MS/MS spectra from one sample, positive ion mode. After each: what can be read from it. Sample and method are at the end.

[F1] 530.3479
133.1013 ... 100 (C10H13+)
189.1122 ... 24 (C9H17O4+)
149.0961 ... 22 (C10H13O+)
485.2898 ... 19
171.1015 ... 17 (C9H15O3+)
85.0654 ... 12 (C5H9O+)
337.2011 ... 10 (C19H29O5+)
153.0910 ... 9 (C9H13O2+)
91.0548 ... 9 (C7H7+)
530.3478 ... 7 (precursor)
127.0756 ... 6 (C7H11O2+)
111.0807 ... 6 (C7H11O+)
57.0707 ... 5 (C4H9+)
147.0806 ... 4
69.0341 ... 3
81.0704 ... 3
69.0705 ... 3
207.9612 ... 3
71.0497 ... 3
79.0547 ... 2
83.0498 ... 2
85.0290 ... 2
123.0806 ... 2
107.0859 ... 2
55.0549 ... 2
109.0650 ... 2
ID: Ion C31H48NO6+, likely [M+NH4]+ of C31H44O6; structure open. Likely class: Benzene and substituted derivatives. Estimated probability 0.90. Energy setting: 30.

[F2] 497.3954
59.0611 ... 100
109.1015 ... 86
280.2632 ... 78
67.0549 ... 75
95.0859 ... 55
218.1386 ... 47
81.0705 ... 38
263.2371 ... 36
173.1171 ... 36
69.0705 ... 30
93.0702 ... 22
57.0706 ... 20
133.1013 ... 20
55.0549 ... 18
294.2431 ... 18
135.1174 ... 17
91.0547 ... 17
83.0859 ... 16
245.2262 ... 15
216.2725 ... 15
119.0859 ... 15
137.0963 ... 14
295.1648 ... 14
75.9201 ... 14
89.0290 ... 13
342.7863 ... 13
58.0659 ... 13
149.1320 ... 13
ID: Low-mass fragments fit 137.0963 C9H13O+, 135.1174 C10H15+, 133.1013 C10H13+, 119.0859 C9H11+, 109.1015 C8H13+, 95.0859 C7H11+, 93.0702 C7H9+, 91.0547 C7H7+, 83.0859 C6H11+, 81.0705 C6H9+, 69.0705 C5H9+, 67.0549 C5H7+, 59.0611 C2H7N2+, 55.0549 C4H7+. Commonly read as 91.0547 (benzyl or tropylium), though other structures fit. Energy setting: 30.

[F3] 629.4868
220.1308 ... 100 (C11H19NNaO2+)
248.1255 ... 75
206.1151 ... 70 (C10H17NNaO2+)
629.4849 ... 54 (precursor)
318.2403 ... 52
332.2199 ... 37 (C18H31NNaO3+)
234.1100 ... 33 (C11H17NNaO3+)
334.2346 ... 24
94.0269 ... 19 (C3H5NNaO+)
81.0192 ... 18 (CH5O4+)
262.1419 ... 15 (C13H21NNaO3+)
194.1157 ... 15 (C9H17NNaO2+)
475.3507 ... 13
333.2281 ... 13
236.1259 ... 12 (C11H19NNaO3+)
192.1001 ... 10 (C9H15NNaO2+)
461.3353 ... 10 (C25H46N2NaO4+)
234.1466 ... 10 (C12H21NNaO2+)
320.2558 ... 8
150.0893 ... 8 (C7H13NNaO+)
208.1309 ... 7 (C10H19NNaO2+)
178.0840 ... 7 (C8H13NNaO2+)
207.1219 ... 5
222.1104 ... 5 (C10H17NNaO3+)
276.1934 ... 5 (C15H27NNaO2+)
515.3824 ... 5 (C29H52N2NaO4+)
361.2450 ... 4
624.7955 ... 4
ID: Ion C36H66N2NaO5+, likely [M+Na]+ of C36H66N2O5; structure open. Estimated probability 0.75. Energy setting: 30.

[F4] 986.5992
133.1013 ... 100 (C10H13+)
485.2896 ... 57
149.0962 ... 28 (C10H13O+)
189.1122 ... 17 (C9H17O4+)
171.1016 ... 15 (C9H15O3+)
337.2007 ... 12
85.0654 ... 10 (C5H9O+)
91.0548 ... 9 (C7H7+ benzyl/tropylium)
153.0911 ... 9 (C9H13O2+)
127.0758 ... 6 (C7H11O2+)
111.0809 ... 6 (C7H11O+)
79.0548 ... 3
147.0803 ... 3
109.0651 ... 3
81.0704 ... 2
105.0701 ... 2
85.0287 ... 2
81.0341 ... 2
69.0705 ... 2
69.0341 ... 2
ID: [2M+NH4]+ of C29H40O6, probably CCCc1ccc(C2OC(C(O)CO)C3OC(c4ccc(CCC)cc4)OC(CCC)C3O2)cc1. Likely class: Benzene and substituted derivatives. This ion alone may not settle the call. Estimated probability 0.75. Energy setting: 30.

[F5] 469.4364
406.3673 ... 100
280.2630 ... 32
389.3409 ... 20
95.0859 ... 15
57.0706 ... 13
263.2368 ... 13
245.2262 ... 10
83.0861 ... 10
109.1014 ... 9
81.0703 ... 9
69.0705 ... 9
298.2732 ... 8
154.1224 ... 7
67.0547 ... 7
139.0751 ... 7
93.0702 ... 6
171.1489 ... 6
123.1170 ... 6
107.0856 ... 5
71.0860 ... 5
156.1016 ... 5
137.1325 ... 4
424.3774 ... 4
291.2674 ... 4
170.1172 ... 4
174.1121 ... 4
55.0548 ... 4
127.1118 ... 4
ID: Low-mass fragments fit 123.1170 C9H15+, 109.1014 C8H13+, 107.0856 C8H11+, 95.0859 C7H11+, 93.0702 C7H9+, 83.0861 C6H11+, 81.0703 C6H9+, 71.0860 C5H11+, 69.0705 C5H9+, 67.0547 C5H7+, 57.0706 C4H9+. Energy setting: 30.

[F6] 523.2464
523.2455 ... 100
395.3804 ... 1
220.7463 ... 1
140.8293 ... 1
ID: The ion is C29H40KO6+. This ion alone may not settle the call. Energy setting: 30.

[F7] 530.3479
133.1012 ... 100 (C10H13+)
485.2895 ... 24
189.1120 ... 23 (C9H17O4+)
149.0961 ... 21 (C10H13O+)
171.1016 ... 17 (C9H15O3+)
337.2004 ... 13
85.0654 ... 10 (C5H9O+)
530.3489 ... 8 (precursor)
153.0909 ... 8 (C9H13O2+)
91.0547 ... 8 (C7H7+)
111.0807 ... 5 (C7H11O+)
127.0753 ... 5 (C7H11O2+)
57.0705 ... 4
85.0289 ... 3
81.0704 ... 3
69.0341 ... 3
147.0803 ... 3
207.9622 ... 3
79.0548 ... 2
105.0703 ... 2
93.0703 ... 2
ID: Ion C31H48NO6+, likely [M+NH4]+ of C31H44O6; structure open. Likely class: Benzene and substituted derivatives. Estimated probability 0.90. Energy setting: 30.

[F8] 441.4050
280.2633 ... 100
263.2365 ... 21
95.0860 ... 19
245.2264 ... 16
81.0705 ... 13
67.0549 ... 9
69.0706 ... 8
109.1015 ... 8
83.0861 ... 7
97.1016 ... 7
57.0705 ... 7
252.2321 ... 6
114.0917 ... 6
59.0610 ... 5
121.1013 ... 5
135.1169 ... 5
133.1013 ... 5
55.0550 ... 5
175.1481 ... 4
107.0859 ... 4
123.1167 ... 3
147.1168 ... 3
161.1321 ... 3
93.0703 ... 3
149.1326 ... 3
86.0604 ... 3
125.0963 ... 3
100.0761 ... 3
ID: Low-mass fragments fit 121.1013 C9H13+, 114.0917 C6H12NO+, 109.1015 C8H13+, 97.1016 C7H13+, 95.0860 C7H11+, 83.0861 C6H11+, 81.0705 C6H9+, 69.0706 C5H9+, 67.0549 C5H7+, 59.0610 C2H7N2+, 57.0705 C4H9+. Energy setting: 30.

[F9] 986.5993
133.1013 ... 100 (C10H13+)
485.2896 ... 55
149.0961 ... 23 (C10H13O+)
171.1015 ... 15 (C9H15O3+)
189.1122 ... 15 (C9H17O4+)
337.2008 ... 14
91.0548 ... 10 (C7H7+ benzyl/tropylium)
153.0910 ... 8 (C9H13O2+)
85.0654 ... 8 (C5H9O+)
111.0807 ... 7 (C7H11O+)
127.0754 ... 5 (C7H11O2+)
147.0803 ... 4
85.0289 ... 3
109.0651 ... 3
81.0704 ... 3
79.0548 ... 3
351.1800 ... 3
69.0705 ... 2
129.0910 ... 2
123.0805 ... 2
69.0341 ... 2
ID: [2M+NH4]+ of C29H40O6, probably CCCc1ccc(C2OC(C(O)CO)C3OC(c4ccc(CCC)cc4)OC(CCC)C3O2)cc1. Likely class: Benzene and substituted derivatives. This ion alone may not settle the call. Estimated probability 0.75. Energy setting: 30.

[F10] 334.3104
334.3102 ... 100 (precursor)
317.2837 ... 68
95.0860 ... 63 (C7H11+)
81.0705 ... 56 (C6H9+)
67.0549 ... 34 (C5H7+)
109.1015 ... 32 (C8H13+)
123.1169 ... 20 (C9H15+)
121.1012 ... 17 (C9H13+)
83.0861 ... 16 (C6H11+)
299.2735 ... 16 (C22H35+)
93.0704 ... 15 (C7H9+)
107.0859 ... 14 (C8H11+)
135.1169 ... 13 (C10H15+)
69.0705 ... 12 (C5H9+)
97.1017 ... 12 (C7H13+)
149.1325 ... 11 (C11H17+)
145.1012 ... 9 (C11H13+)
137.1326 ... 9 (C10H17+)
105.0703 ... 8 (C8H9+)
133.1014 ... 7 (C10H13+)
79.0548 ... 7 (C6H7+)
159.1172 ... 7 (C12H15+)
57.0705 ... 6 (C4H9+)
173.1327 ... 6 (C13H17+)
161.1330 ... 6 (C12H17+)
119.0858 ... 6 (C9H11+)
147.1165 ... 6 (C11H15+)
151.1483 ... 5 (C11H19+)
ID: The ion is C22H40NO+. Likely class: Fatty Acyls. Estimated probability 1.00. Energy setting: 30.

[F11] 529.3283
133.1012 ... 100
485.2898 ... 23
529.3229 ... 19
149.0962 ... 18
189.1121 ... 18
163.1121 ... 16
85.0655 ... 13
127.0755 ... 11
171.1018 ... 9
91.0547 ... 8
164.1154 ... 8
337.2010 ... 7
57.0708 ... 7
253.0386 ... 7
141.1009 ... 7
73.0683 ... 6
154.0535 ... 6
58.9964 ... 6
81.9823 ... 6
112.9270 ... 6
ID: Low-mass fragments fit 171.1018 C9H15O3+, 163.1121 C11H15O+, 149.0962 C10H13O+, 133.1012 C10H13+, 127.0755 C7H11O2+, 91.0547 C7H7+, 85.0655 C5H9O+. Energy setting: 30.

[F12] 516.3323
133.1012 ... 100 (C10H13+)
149.0961 ... 26 (C10H13O+)
189.1121 ... 22 (C9H17O4+)
485.2896 ... 19
171.1015 ... 17 (C9H15O3+)
85.0653 ... 11 (C5H9O+)
91.0547 ... 10 (C7H7+)
337.2004 ... 9
111.0808 ... 8 (C7H11O+)
153.0909 ... 8 (C9H13O2+)
57.0705 ... 7 (C4H9+)
127.0755 ... 6 (C7H11O2+)
147.0804 ... 5 (C10H11O+)
69.0705 ... 4
81.0704 ... 4
85.0290 ... 4
109.0650 ... 4
79.0548 ... 3
516.3311 ... 3 (precursor)
93.0703 ... 3
69.0341 ... 3
125.0962 ... 2
107.0859 ... 2
83.0860 ... 2
ID: Ion C30H46NO6+, likely [M+NH4]+ of C30H42O6; structure open. Estimated probability 0.75. Energy setting: 30.

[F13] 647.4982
220.1306 ... 100 (C11H19NNaO2+)
206.1151 ... 77 (C10H17NNaO2+)
318.2400 ... 57
194.1151 ... 29 (C9H17NNaO2+)
252.1204 ... 25
180.0993 ... 25 (C8H15NNaO2+)
350.2295 ... 23
192.0994 ... 22 (C9H15NNaO2+)
334.2345 ... 21
94.0268 ... 20 (C3H5NNaO+)
238.1047 ... 17
81.0190 ... 13 (CH5O4+)
166.0838 ... 10 (C7H13NNaO2+)
320.2561 ... 9 (C18H35NNaO2+)
236.1045 ... 9
266.1360 ... 7
647.4987 ... 6 (precursor)
209.1019 ... 6 (C8H17O6+)
234.1460 ... 6
152.0681 ... 5 (C6H11NNaO2+)
351.2244 ... 5
248.1614 ... 5
222.1097 ... 5
150.0887 ... 4 (C7H13NNaO+)
222.0889 ... 4
184.0730 ... 4
337.2087 ... 4
108.0422 ... 4
ID: Best ion formula, uncertain: C36H68N2NaO6+. Estimated probability 0.50. Energy setting: 30.

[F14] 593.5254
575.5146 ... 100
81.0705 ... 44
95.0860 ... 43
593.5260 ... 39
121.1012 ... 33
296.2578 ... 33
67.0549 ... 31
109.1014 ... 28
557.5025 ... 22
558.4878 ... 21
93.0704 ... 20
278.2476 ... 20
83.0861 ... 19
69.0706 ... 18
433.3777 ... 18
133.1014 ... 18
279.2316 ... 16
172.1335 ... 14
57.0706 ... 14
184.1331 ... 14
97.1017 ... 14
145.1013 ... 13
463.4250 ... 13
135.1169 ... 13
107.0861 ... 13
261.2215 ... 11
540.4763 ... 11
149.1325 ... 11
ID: Low-mass fragments fit 172.1335 C9H18NO2+, 149.1325 C11H17+, 145.1013 C11H13+, 135.1169 C10H15+, 133.1014 C10H13+, 121.1012 C9H13+, 109.1014 C8H13+, 107.0861 C8H11+, 97.1017 C7H13+, 95.0860 C7H11+, 93.0704 C7H9+, 83.0861 C6H11+, 81.0705 C6H9+, 69.0706 C5H9+, 67.0549 C5H7+. Energy setting: 30.

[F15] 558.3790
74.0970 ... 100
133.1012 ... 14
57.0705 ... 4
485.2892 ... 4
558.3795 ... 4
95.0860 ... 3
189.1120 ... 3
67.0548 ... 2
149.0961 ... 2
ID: Low-mass fragments fit 133.1012 C10H13+, 74.0970 C4H12N+. Energy setting: 30.
